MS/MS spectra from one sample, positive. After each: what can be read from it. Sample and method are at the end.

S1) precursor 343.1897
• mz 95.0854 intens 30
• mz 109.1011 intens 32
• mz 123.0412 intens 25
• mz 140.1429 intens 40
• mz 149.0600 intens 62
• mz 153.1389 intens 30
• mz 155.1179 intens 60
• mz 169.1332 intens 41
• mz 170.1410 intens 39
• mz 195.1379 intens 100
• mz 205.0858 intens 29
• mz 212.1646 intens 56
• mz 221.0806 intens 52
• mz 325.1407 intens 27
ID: Tentative composition C21H27O4+. This scan alone may not settle the call. RT 415 s.

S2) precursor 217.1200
• mz 95.0492 intens 2 [C6H7O+]
• mz 133.0647 intens 2 [C9H9O+ (loss of C5H8O)]
• mz 135.0803 intens 2 [C9H11O+ (loss of C5H6O)]
• mz 147.0803 intens 4 [C10H11O+ (loss of C4H6O)]
• mz 149.0596 intens 5 [C9H9O2+ (loss of C5H8)]
• mz 159.0804 intens 3 [C11H11O+ (loss of C3H6O)]
• mz 159.1168 intens 2 [C12H15+ (loss of C2H2O2)]
• mz 161.0596 intens 4 [C10H9O2+ (loss of C4H8)]
• mz 161.0960 intens 9 [C11H13O+ (loss of C3H4O)]
• mz 175.1117 intens 7 [C12H15O+ (loss of C2H2O)]
• mz 189.0543 intens 2
• mz 189.0910 intens 15 [C12H13O2+ (loss of C2H4)]
• mz 189.1273 intens 8 [C13H17O+ (loss of CO)]
• mz 217.1221 intens 100 [C14H17O2+ (precursor)]
ID: Likely formula C14H16O2 ([M+H]+, ion C14H17O2+). RT 407 s.

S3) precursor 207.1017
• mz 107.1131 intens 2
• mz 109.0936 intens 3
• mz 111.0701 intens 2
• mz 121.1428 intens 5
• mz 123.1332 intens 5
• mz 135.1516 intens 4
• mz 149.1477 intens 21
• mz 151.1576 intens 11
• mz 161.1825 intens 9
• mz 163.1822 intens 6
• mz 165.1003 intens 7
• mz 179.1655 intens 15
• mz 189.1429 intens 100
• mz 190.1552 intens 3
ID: The ion is C12H15O3+. This scan alone may not settle the call. Much of the strong signal is not assigned to this ion. RT 423 s.

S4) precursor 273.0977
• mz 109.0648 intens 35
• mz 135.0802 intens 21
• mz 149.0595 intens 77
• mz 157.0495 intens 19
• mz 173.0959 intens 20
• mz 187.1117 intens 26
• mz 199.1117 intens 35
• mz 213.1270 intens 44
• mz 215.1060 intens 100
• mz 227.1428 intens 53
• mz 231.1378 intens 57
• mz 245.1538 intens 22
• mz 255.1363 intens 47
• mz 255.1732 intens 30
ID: No formula scored well. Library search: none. RT 420 s.

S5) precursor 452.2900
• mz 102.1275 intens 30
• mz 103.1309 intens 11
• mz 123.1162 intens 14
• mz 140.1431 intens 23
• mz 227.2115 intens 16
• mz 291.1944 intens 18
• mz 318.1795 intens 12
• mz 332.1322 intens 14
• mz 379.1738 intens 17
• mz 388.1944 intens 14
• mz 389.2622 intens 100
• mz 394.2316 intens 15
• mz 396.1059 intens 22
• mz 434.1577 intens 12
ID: Tentative composition C27H38N3O3+. RT 416 s.

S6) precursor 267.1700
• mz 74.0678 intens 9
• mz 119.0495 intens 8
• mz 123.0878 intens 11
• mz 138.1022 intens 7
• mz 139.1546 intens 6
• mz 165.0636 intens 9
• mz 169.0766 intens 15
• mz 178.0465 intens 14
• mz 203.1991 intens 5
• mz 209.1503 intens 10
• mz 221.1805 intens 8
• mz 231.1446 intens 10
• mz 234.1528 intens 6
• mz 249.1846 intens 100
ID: Tentative composition C14H23N2O3+. This scan alone may not settle the call. Much of the strong signal is not assigned to this ion. RT 412 s.

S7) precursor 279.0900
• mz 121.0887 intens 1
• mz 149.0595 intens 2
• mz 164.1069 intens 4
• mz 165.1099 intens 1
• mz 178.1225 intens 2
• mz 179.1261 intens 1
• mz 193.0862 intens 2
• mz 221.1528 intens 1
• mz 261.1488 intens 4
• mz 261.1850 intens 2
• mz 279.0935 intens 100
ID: Likely calcium adduct ion: CaC10H22NO3Cl+. RT 423 s.

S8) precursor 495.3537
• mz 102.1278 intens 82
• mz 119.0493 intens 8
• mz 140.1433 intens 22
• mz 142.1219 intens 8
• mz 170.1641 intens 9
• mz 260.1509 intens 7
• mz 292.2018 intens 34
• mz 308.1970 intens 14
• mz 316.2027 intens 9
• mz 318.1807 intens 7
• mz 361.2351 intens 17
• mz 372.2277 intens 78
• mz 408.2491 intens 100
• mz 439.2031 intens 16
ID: By mass alone: 170.1641 C9H20N3+, 140.1433 C9H18N+, 102.1278 C6H16N+. No formula scored well. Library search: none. RT 420 s.

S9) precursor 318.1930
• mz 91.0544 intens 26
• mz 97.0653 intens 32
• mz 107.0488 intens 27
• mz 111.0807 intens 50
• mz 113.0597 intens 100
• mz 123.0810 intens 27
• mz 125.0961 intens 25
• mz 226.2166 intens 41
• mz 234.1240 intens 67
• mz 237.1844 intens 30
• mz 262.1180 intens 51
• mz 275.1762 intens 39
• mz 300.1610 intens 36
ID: By mass alone: 123.0810 C8H11O+, 97.0653 C6H9O+, 91.0544 C7H7+. No formula scored well. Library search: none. RT 410 s.

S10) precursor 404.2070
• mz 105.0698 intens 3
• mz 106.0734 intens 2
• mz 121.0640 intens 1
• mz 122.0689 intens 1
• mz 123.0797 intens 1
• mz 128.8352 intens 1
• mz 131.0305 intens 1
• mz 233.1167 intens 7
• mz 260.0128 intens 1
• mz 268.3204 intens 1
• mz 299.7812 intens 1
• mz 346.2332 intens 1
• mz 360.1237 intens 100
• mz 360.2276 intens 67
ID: Tentative composition C22H30NO6+. This scan alone may not settle the call. Much of the strong signal is not assigned to this ion. RT 429 s.

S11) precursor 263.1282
• mz 113.0598 intens 6 [C6H9O2+]
• mz 121.0284 intens 6 [C7H5O2+]
• mz 149.0597 intens 100 [C9H9O2+]
• mz 175.1117 intens 7 [C12H15O+ (loss of C3H4O3)]
• mz 177.0911 intens 7 [C11H13O2+ (loss of C4H6O2)]
• mz 189.0910 intens 27 [C12H13O2+ (loss of C3H6O2)]
• mz 189.1274 intens 11 [C13H17O+ (loss of C2H2O3)]
• mz 201.1273 intens 22 [C14H17O+ (loss of CH2O3)]
• mz 217.1222 intens 10 [C14H17O2+ (loss of CH2O2)]
• mz 217.1588 intens 7
• mz 235.1328 intens 9 [C14H19O3+ (loss of CO)]
• mz 245.1172 intens 5 [C15H17O3+ (loss of H2O)]
• mz 245.1535 intens 8
• mz 263.1278 intens 18 [C15H19O4+ (precursor)]
ID: Likely formula C15H18O4 ([M+H]+, ion C15H19O4+). RT 419 s.

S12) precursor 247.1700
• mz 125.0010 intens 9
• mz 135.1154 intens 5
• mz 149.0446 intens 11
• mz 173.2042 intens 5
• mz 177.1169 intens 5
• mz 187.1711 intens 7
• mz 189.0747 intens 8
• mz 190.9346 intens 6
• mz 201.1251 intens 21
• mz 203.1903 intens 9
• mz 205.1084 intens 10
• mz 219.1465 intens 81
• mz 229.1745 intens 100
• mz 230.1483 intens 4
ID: Tentative composition C16H23O2+. This scan alone may not settle the call. Much of the strong signal is not assigned to this ion. RT 411 s.

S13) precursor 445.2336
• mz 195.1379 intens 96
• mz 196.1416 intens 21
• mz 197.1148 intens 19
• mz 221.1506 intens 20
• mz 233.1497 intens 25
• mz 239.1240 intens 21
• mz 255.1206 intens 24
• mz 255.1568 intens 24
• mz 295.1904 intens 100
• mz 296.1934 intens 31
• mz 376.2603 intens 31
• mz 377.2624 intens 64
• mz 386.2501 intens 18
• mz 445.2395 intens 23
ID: No formula scored well. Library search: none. RT 413 s.

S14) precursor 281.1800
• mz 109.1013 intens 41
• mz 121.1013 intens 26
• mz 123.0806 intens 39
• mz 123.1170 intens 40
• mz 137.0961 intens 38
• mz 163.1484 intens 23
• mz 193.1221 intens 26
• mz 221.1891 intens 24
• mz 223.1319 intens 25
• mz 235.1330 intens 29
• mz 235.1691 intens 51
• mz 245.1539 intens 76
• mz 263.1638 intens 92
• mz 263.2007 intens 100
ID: By mass alone: 163.1484 C12H19+, 123.1170 C9H15+, 121.1013 C9H13+, 109.1013 C8H13+. No formula scored well. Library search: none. RT 405 s.

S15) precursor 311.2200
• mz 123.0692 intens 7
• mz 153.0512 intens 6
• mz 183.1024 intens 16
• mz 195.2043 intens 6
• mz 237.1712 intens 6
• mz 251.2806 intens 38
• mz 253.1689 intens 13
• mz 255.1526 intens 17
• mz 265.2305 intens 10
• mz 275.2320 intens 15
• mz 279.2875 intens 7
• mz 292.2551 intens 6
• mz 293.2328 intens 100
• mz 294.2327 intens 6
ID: Tentative composition C18H31O4+. This scan alone may not settle the call. Much of the strong signal is not assigned to this ion. RT 424 s.

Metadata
Source: Homo sapiens
MS platform: LTQ Orbitrap Velos
Sample metadata: time: 36 h; treatment: mock infection; method: lipidomics LC-MS/MS positive mode, HSS T3 column, LTQ Orbitrap Velos; material: primary human airway epithelial cells
Project: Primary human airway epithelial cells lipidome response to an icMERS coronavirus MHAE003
